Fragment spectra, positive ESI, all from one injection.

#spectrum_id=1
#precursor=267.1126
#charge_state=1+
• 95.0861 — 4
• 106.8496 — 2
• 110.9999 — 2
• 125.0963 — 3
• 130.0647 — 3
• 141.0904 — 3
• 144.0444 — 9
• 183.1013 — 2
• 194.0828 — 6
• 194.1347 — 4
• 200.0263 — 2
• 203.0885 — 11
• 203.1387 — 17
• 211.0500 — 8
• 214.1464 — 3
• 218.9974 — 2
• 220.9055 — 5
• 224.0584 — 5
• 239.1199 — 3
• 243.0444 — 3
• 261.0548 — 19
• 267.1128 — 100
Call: Mass differences fit C4H8 to 211.0500. Low-mass fragments fit 125.0963 C8H13O+, 95.0861 C7H11+. tR 382 s.

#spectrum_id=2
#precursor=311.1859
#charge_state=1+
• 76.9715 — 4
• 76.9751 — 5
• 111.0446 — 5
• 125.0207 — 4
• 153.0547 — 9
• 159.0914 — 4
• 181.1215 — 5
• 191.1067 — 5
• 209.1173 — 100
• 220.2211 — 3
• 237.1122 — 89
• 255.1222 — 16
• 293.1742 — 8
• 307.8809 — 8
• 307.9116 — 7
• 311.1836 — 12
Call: C17H27O5+; most likely C17H26O5 as [M+H]+. No structure assigned. tR 382 s.
Peak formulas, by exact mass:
311.1836: C17H27O5+ (precursor)
293.1742: C17H25O4+ loss of H2O
255.1222: C13H19O5+ loss of C4H8
237.1122: C13H17O4+ loss of C4H10O
209.1173: C12H17O3+ loss of C5H10O2
191.1067: C12H15O2+ loss of C5H12O3
153.0547: C8H9O3+ loss of C9H18O2
111.0446: C6H7O2+

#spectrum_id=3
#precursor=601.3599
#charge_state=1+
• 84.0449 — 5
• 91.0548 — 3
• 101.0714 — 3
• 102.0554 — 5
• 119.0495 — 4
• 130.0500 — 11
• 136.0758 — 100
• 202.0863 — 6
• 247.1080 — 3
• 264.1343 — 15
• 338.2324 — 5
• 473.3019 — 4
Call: Best ion formula, uncertain: C32H49N4O7+. tR 387 s.
Peak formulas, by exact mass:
473.3019: C27H41N2O5+ loss of C5H8N2O2
338.2324: C19H32NO4+
264.1343: C13H18N3O3+
202.0863: C12H12NO2+
136.0758: C8H10NO+
130.0500: C5H8NO3+
102.0554: C4H8NO2+
84.0449: C4H6NO+

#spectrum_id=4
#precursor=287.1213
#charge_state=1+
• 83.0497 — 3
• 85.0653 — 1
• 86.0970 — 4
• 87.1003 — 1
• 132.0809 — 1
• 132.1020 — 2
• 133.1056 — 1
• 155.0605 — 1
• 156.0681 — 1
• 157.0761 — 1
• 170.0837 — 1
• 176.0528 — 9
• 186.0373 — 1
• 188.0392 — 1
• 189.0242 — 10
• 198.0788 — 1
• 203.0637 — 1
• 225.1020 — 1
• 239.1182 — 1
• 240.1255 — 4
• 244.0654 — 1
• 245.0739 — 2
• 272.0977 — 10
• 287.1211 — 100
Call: C16H19N2OS+; most likely C16H18N2OS as [M+H]+. No structure assigned. tR 403 s.
Peak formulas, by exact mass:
287.1211: C16H19N2OS+ (precursor)
272.0977: C15H16N2OS+•
245.0739: C13H13N2OS+ loss of C3H6
240.1255: C15H16N2O+•
239.1182: C15H15N2O+ loss of CH4S
225.1020: C14H13N2O+ loss of C2H6S
203.0637: C11H11N2S+ loss of C5H8O
198.0788: C12H10N2O+•
189.0242: C10H7NOS+•
186.0373: C11H8NS+ loss of C5H11NO
176.0528: C10H10NS+ loss of C6H9NO
170.0837: C11H10N2+•
157.0761: C10H9N2+ loss of C6H10OS
155.0605: C10H7N2+ loss of C6H12OS
132.0809: C9H10N+ loss of C7H9NOS
86.0970: C5H12N+
85.0653: C5H9O+
83.0497: C5H7O+

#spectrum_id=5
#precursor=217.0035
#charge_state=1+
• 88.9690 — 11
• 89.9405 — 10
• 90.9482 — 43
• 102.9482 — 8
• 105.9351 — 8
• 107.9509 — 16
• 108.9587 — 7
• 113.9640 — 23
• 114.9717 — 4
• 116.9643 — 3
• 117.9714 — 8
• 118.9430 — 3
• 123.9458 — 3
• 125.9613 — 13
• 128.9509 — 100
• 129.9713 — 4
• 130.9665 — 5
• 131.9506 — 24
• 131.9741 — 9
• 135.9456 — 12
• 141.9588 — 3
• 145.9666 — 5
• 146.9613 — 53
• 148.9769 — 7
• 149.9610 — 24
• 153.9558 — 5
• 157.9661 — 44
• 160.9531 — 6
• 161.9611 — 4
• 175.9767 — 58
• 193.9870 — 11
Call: Likely inorganic or metal-containing ion. tR 720 s.

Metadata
Organism or sample type: Pseudomonas sp.
Acquired on: Q-Exactive
This injection: strain: SVMP4
Project: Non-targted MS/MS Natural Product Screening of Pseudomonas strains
Tags: Natural Product Discovery, Pseudomonas, MS/MS
